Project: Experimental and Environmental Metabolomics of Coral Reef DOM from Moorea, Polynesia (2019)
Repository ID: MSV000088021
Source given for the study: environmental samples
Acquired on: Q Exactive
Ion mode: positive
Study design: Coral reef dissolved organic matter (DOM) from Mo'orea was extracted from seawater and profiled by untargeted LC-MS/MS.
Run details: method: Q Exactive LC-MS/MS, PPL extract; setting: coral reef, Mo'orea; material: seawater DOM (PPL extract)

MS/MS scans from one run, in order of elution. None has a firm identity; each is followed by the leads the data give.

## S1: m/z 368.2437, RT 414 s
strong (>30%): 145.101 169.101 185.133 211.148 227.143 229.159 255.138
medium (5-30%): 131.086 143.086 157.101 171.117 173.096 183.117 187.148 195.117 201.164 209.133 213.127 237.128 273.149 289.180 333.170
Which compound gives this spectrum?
Ion formula probably C20H34NO5+. This scan alone may not settle the call. (p = 0.87).
Assigned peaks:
  m/z 289.180 C18H25O3+ loss of C2H9NO2
  m/z 273.149 C17H21O3+ loss of C3H13NO2
  m/z 255.138 C17H19O2+ loss of C3H15NO3
  m/z 237.128 C17H17O+ loss of C3H17NO4
  m/z 201.164 C15H21+ loss of C5H13NO5
  m/z 195.117 C15H15+ loss of C5H19NO5
  m/z 187.148 C14H19+ loss of C6H15NO5
  m/z 185.133 C14H17+ loss of C6H17NO5
  m/z 183.117 C14H15+ loss of C6H19NO5
  m/z 173.096 C12H13O+ loss of C8H21NO4
  m/z 171.117 C13H15+ loss of C7H19NO5
  m/z 169.101 C13H13+ loss of C7H21NO5
  m/z 157.101 C12H13+
  m/z 145.101 C11H13+
  m/z 143.086 C11H11+
  m/z 131.086 C10H11+

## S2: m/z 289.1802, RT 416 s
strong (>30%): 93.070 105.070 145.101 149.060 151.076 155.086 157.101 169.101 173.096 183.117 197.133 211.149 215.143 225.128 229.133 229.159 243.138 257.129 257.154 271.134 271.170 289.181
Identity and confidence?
Composition C18H25O3+; not identified further. (p = 1.00).
Assigned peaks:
  m/z 289.181 C18H25O3+ precursor
  m/z 271.170 C18H23O2+ loss of H2O
  m/z 257.154 C17H21O2+ loss of CH4O
  m/z 243.138 C16H19O2+ loss of C2H6O
  m/z 229.159 C16H21O+ loss of C2H4O2
  m/z 225.128 C16H17O+ loss of C2H8O2
  m/z 215.143 C15H19O+ loss of C3H6O2
  m/z 211.149 C16H19+ loss of C2H6O3
  m/z 197.133 C15H17+ loss of C3H8O3
  m/z 183.117 C14H15+ loss of C4H10O3
  m/z 173.096 C12H13O+ loss of C6H12O2
  m/z 169.101 C13H13+ loss of C5H12O3
  m/z 157.101 C12H13+ loss of C6H12O3
  m/z 155.086 C12H11+ loss of C6H14O3
  m/z 151.076 C9H11O2+ loss of C9H14O
  m/z 149.060 C9H9O2+ loss of C9H16O
  m/z 145.101 C11H13+ loss of C7H12O3
  m/z 105.070 C8H9+ loss of C10H16O3
  m/z 93.070 C7H9+ loss of C11H16O3

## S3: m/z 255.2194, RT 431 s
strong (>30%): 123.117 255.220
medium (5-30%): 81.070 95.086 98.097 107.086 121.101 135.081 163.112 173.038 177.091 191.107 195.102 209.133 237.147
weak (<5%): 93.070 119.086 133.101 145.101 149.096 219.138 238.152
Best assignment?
Small ions: 98.097 C6H12N+. No confident formula. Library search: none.

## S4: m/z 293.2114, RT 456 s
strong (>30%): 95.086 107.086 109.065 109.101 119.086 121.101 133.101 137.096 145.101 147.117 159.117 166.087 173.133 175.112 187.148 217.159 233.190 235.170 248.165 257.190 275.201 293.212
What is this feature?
Composition C18H29O3+; not identified further. (p = 0.99).
Assigned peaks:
  m/z 293.212 C18H29O3+ precursor
  m/z 275.201 C18H27O2+ loss of H2O
  m/z 257.190 C18H25O+ loss of 2 H2O
  m/z 235.170 C15H23O2+ loss of C3H6O
  m/z 233.190 C16H25O+ loss of C2H4O2
  m/z 217.159 C15H21O+ loss of C3H8O2
  m/z 187.148 C14H19+ loss of C4H10O3
  m/z 175.112 C12H15O+ loss of C6H14O2
  m/z 173.133 C13H17+ loss of C5H12O3
  m/z 159.117 C12H15+ loss of C6H14O3
  m/z 147.117 C11H15+ loss of C7H14O3
  m/z 145.101 C11H13+ loss of C7H16O3
  m/z 137.096 C9H13O+ loss of C9H16O2
  m/z 133.101 C10H13+ loss of C8H16O3
  m/z 121.101 C9H13+ loss of C9H16O3
  m/z 119.086 C9H11+ loss of C9H18O3
  m/z 109.101 C8H13+ loss of C10H16O3
  m/z 109.065 C7H9O+ loss of C11H20O2
  m/z 107.086 C8H11+ loss of C10H18O3
  m/z 95.086 C7H11+ loss of C11H18O3

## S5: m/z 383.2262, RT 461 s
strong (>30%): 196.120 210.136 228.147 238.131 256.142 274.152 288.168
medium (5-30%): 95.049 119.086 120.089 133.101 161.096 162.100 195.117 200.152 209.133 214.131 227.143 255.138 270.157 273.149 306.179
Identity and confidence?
Ion formula probably C20H32NO6+. The selected precursor is its M+1 isotope peak.

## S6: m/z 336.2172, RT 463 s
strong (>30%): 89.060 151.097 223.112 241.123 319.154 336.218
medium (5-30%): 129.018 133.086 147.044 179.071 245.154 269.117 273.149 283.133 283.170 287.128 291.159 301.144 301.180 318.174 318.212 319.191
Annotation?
C19H30NO4+; most likely C19H26O4 as [M+NH4]+. No structure assigned. (p = 0.89).
Assigned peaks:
  m/z 336.218 C19H30NO4+ precursor
  m/z 319.191 C19H27O4+ loss of NH3
  m/z 301.180 C19H25O3+ loss of H2O + NH3
  m/z 291.159 C17H23O4+ loss of C2H7N
  m/z 283.170 C19H23O2+ loss of 2 H2O + NH3
  m/z 273.149 C17H21O3+ loss of C2H9NO
  m/z 245.154 C16H21O2+ loss of C3H9NO2
  m/z 241.123 C16H17O2+ loss of C3H13NO2
  m/z 223.112 C16H15O+ loss of C3H15NO3
  m/z 179.071 C10H11O3+ loss of C9H19NO
  m/z 151.097 C6H15O4+ loss of C13H15N
  m/z 147.044 C9H7O2+ loss of C10H23NO2
  m/z 129.018 C5H5O4+

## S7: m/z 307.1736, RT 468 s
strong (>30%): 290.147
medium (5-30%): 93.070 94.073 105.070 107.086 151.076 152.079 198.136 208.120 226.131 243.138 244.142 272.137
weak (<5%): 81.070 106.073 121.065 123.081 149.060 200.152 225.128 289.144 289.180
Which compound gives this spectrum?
Ion formula probably C17H24NO4+. The selected precursor is its M+1 isotope peak.

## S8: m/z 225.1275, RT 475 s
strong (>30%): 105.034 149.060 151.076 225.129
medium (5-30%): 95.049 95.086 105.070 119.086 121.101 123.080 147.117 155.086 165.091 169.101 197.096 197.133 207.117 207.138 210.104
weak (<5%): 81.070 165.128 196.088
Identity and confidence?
Composition C16H17O+; not identified further. This ion alone may not settle the call.

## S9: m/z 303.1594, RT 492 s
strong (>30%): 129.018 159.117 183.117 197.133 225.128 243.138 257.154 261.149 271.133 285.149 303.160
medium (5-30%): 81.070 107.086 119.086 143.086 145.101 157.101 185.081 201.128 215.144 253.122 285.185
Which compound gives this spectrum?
Composition C18H23O4+; not identified further. This scan alone may not settle the call. (p = 0.95).
Assigned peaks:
  m/z 303.160 C18H23O4+ precursor
  m/z 285.149 C18H21O3+ loss of H2O
  m/z 271.133 C17H19O3+ loss of CH4O
  m/z 261.149 C16H21O3+ loss of C2H2O
  m/z 257.154 C17H21O2+ loss of CH2O2
  m/z 253.122 C17H17O2+ loss of CH6O2
  m/z 243.138 C16H19O2+ loss of C2H4O2
  m/z 225.128 C16H17O+ loss of C2H6O3
  m/z 215.144 C15H19O+ loss of C3H4O3
  m/z 201.128 C14H17O+ loss of C4H6O3
  m/z 197.133 C15H17+ loss of C3H6O4
  m/z 185.081 C9H13O4+ loss of C9H10
  m/z 183.117 C14H15+ loss of C4H8O4
  m/z 159.117 C12H15+ loss of C6H8O4
  m/z 157.101 C12H13+ loss of C6H10O4
  m/z 145.101 C11H13+ loss of C7H10O4
  m/z 143.086 C11H11+ loss of C7H12O4
  m/z 129.018 C5H5O4+ loss of C13H18
  m/z 119.086 C9H11+ loss of C9H12O4
  m/z 107.086 C8H11+ loss of C10H12O4
  m/z 81.070 C6H9+

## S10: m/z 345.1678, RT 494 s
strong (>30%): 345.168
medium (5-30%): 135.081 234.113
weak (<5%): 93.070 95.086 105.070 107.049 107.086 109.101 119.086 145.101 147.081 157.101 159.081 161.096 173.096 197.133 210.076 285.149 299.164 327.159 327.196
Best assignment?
Small ions: 135.081 C9H11O+, 119.086 C9H11+. No confident formula. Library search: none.

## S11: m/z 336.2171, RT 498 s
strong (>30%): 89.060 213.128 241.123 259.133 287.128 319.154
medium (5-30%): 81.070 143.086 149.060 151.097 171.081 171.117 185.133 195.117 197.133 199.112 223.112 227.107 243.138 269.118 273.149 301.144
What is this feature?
Ion formula probably C19H30NO4+. This ion alone may not settle the call. (p = 0.87).
Assigned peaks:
  m/z 273.149 C17H21O3+ loss of C2H9NO
  m/z 259.133 C16H19O3+ loss of C3H11NO
  m/z 243.138 C16H19O2+ loss of C3H11NO2
  m/z 241.123 C16H17O2+ loss of C3H13NO2
  m/z 223.112 C16H15O+ loss of C3H15NO3
  m/z 185.133 C14H17+ loss of C5H13NO4
  m/z 171.117 C13H15+ loss of C6H15NO4
  m/z 171.081 C12H11O+ loss of C7H19NO3
  m/z 151.097 C6H15O4+ loss of C13H15N
  m/z 149.060 C9H9O2+ loss of C10H21NO2
  m/z 143.086 C11H11+ loss of C8H19NO4
  m/z 81.070 C6H9+

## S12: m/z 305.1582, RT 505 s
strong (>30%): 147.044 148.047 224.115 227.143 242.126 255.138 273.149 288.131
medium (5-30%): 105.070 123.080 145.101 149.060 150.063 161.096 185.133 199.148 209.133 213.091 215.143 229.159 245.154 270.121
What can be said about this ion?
Composition C17H22NO4+; not identified further. The selected precursor is its M+1 isotope peak.

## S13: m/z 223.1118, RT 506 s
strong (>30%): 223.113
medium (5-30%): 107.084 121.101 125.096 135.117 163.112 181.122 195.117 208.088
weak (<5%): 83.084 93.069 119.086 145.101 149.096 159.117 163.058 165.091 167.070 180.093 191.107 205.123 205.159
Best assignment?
Composition C16H15O+; not identified further.

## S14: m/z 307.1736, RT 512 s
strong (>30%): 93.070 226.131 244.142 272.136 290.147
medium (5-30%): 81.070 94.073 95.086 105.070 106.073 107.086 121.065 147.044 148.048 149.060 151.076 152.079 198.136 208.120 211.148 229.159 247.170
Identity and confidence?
Losses from the precursor: NH3 to 290.147, H2O + NH3 to 272.136. Small ions: 121.065 C8H9O+, 107.086 C8H11+, 105.070 C8H9+, 95.086 C7H11+, 93.070 C7H9+, 81.070 C6H9+. Formula candidates: C13H24N4NaO3+ (score 0.27, explains 78%). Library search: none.

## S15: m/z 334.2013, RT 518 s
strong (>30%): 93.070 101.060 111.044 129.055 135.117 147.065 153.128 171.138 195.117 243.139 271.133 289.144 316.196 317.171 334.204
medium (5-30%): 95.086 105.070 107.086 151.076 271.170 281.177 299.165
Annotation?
Losses from the precursor: H2O + NH3 to 299.165, C2H7N to 289.144, C3H9NO2 to 243.139. Formula candidates: C19H28NO4+ (score 0.63, explains 86%). If C19H28NO4+: assigned ions: 299.165 C19H23O3+, 289.144 C17H21O4+, 271.170 C18H23O2+, 271.133 C17H19O3+, 243.139 C16H19O2+, 171.138 C10H19O2+, 153.128 C10H17O+, 151.076 C9H11O2+, 147.065 C6H11O4+, 135.117 C10H15+, 129.055 C6H9O3+, 111.044 C6H7O2+, 107.086 C8H11+, 105.070 C8H9+, 101.060 C5H9O2+, 95.086 C7H11+, 93.070 C7H9+. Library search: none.

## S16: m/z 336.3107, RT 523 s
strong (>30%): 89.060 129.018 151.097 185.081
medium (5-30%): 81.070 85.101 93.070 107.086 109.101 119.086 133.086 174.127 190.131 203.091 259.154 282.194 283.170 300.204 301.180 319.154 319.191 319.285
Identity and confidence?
Ion formula probably C18H42NO4+. This scan alone may not settle the call.

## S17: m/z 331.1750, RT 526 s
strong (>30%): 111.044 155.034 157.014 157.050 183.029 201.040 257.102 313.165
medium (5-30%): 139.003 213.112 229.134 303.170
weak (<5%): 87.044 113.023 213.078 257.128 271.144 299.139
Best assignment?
C16H27O7+; most likely C16H26O7 as [M+H]+. No structure assigned. (p = 0.80).
Assigned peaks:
  m/z 313.165 C16H25O6+ loss of H2O
  m/z 257.102 C12H17O6+ loss of C4H10O
  m/z 213.112 C11H17O4+ loss of C5H10O3
  m/z 201.040 C8H9O6+ loss of C8H18O
  m/z 157.050 C7H9O4+ loss of C9H18O3
  m/z 157.014 C6H5O5+ loss of C10H22O2
  m/z 155.034 C7H7O4+ loss of C9H20O3
  m/z 113.023 C5H5O3+
  m/z 111.044 C6H7O2+

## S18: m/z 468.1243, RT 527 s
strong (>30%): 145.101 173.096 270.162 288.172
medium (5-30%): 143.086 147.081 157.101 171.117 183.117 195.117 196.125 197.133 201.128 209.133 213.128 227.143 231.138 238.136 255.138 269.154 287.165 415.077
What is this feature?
Small ions: 171.117 C13H15+, 157.101 C12H13+, 145.101 C11H13+, 143.086 C11H11+. No confident formula. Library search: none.

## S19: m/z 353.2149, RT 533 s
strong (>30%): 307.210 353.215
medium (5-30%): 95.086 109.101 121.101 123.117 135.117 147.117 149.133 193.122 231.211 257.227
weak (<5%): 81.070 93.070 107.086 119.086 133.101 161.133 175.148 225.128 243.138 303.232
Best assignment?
C20H33O3S+; most likely C20H32O3S as [M+H]+. No structure assigned. (p = 0.88).
Assigned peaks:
  m/z 353.215 C20H33O3S+ precursor
  m/z 307.210 C19H31OS+ loss of CH2O2
  m/z 303.232 C20H31O2+ loss of H2OS
  m/z 257.227 C19H29+ loss of CH4O3S
  m/z 231.211 C17H27+ loss of C3H6O3S
  m/z 193.122 C12H17O2+ loss of C8H16OS
  m/z 149.133 C11H17+
  m/z 147.117 C11H15+
  m/z 135.117 C10H15+
  m/z 133.101 C10H13+
  m/z 123.117 C9H15+
  m/z 121.101 C9H13+
  m/z 109.101 C8H13+
  m/z 107.086 C8H11+
  m/z 95.086 C7H11+
  m/z 81.070 C6H9+

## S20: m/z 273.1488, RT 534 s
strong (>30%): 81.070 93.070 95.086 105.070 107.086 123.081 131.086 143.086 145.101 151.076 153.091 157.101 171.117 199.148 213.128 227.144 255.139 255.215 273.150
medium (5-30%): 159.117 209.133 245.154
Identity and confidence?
Composition C17H21O3+; not identified further. (p = 0.97).
Assigned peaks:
  m/z 273.150 C17H21O3+ precursor
  m/z 255.139 C17H19O2+ loss of H2O
  m/z 245.154 C16H21O2+ loss of CO
  m/z 227.144 C16H19O+ loss of CH2O2
  m/z 213.128 C15H17O+ loss of C2H4O2
  m/z 209.133 C16H17+ loss of CH2O2 + H2O
  m/z 199.148 C15H19+ loss of C2H2O3
  m/z 171.117 C13H15+ loss of C4H6O3
  m/z 159.117 C12H15+ loss of C5H6O3
  m/z 157.101 C12H13+ loss of C5H8O3
  m/z 153.091 C9H13O2+ loss of C8H8O
  m/z 151.076 C9H11O2+ loss of C8H10O
  m/z 145.101 C11H13+ loss of C6H8O3
  m/z 143.086 C11H11+ loss of C6H10O3
  m/z 131.086 C10H11+ loss of C7H10O3
  m/z 123.081 C8H11O+ loss of C9H10O2
  m/z 107.086 C8H11+ loss of C9H10O3
  m/z 105.070 C8H9+ loss of C9H12O3
  m/z 95.086 C7H11+ loss of C10H10O3
  m/z 93.070 C7H9+ loss of C10H12O3
  m/z 81.070 C6H9+ loss of C11H12O3

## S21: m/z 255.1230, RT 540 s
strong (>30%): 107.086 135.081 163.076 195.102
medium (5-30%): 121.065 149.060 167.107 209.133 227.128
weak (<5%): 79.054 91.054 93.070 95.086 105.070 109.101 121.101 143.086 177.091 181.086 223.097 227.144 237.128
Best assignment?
C13H19O5+; most likely C13H18O5 as [M+H]+. No structure assigned. (p = 0.70).
Assigned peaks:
  m/z 227.128 C12H19O4+ loss of CO
  m/z 195.102 C11H15O3+ loss of C2H4O2
  m/z 167.107 C10H15O2+ loss of C3H4O3
  m/z 163.076 C10H11O2+ loss of C3H8O3
  m/z 149.060 C9H9O2+ loss of C4H10O3
  m/z 143.086 C11H11+ loss of C2H8O5
  m/z 135.081 C9H11O+ loss of C4H8O4
  m/z 121.065 C8H9O+ loss of C5H10O4
  m/z 107.086 C8H11+ loss of C5H8O5
  m/z 93.070 C7H9+ loss of C6H10O5

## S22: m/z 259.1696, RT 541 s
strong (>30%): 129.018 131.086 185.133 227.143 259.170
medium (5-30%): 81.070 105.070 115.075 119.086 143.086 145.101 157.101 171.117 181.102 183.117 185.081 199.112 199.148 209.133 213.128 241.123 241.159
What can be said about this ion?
Composition C17H23O2+; not identified further. (p = 1.00).
Assigned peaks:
  m/z 259.170 C17H23O2+ precursor
  m/z 241.159 C17H21O+ loss of H2O
  m/z 227.143 C16H19O+ loss of CH4O
  m/z 213.128 C15H17O+ loss of C2H6O
  m/z 209.133 C16H17+ loss of CH6O2
  m/z 199.148 C15H19+ loss of C2H4O2
  m/z 199.112 C14H15O+ loss of C3H8O
  m/z 185.133 C14H17+ loss of C3H6O2
  m/z 183.117 C14H15+ loss of C3H8O2
  m/z 181.102 C14H13+ loss of C3H10O2
  m/z 171.117 C13H15+ loss of C4H8O2
  m/z 157.101 C12H13+ loss of C5H10O2
  m/z 145.101 C11H13+ loss of C6H10O2
  m/z 143.086 C11H11+ loss of C6H12O2
  m/z 131.086 C10H11+ loss of C7H12O2
  m/z 119.086 C9H11+ loss of C8H12O2
  m/z 115.075 C6H11O2+ loss of C11H12
  m/z 105.070 C8H9+ loss of C9H14O2
  m/z 81.070 C6H9+ loss of C11H14O2
